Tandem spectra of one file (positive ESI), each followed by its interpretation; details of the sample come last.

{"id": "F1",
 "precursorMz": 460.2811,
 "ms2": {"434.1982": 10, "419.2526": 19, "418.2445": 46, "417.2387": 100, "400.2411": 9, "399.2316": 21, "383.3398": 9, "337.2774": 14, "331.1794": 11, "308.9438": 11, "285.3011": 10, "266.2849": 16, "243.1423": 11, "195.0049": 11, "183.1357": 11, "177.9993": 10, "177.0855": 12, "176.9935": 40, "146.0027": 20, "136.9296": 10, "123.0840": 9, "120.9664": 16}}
A weak lead: LPE O-16:1, C21H44NO6P, [M+Na]+. Confidence 0.58. It comes off at 6.4 min.

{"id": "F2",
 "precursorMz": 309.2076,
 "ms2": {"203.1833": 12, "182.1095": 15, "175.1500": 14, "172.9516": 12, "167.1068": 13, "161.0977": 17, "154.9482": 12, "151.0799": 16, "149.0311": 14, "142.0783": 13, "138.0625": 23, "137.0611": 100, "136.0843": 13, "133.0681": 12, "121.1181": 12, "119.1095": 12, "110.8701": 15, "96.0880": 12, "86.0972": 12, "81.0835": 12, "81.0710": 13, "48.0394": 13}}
By mass alone: 86.0972 C5H12N+, 81.0710 C6H9+. It comes off at 6.8 min.

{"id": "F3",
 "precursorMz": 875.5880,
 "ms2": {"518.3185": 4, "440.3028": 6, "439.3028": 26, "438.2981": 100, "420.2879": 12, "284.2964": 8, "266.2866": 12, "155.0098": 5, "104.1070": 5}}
Best ion formula, uncertain: C42H89N2O12P2+. This ion alone may not settle the call. Confidence 0.82. It comes off at 6.4 min.

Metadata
Organism: Porites
Instrument: maXis
Study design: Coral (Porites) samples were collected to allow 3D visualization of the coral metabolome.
This injection: material: coral tissue
Data set: 3D Coral Metabolomics
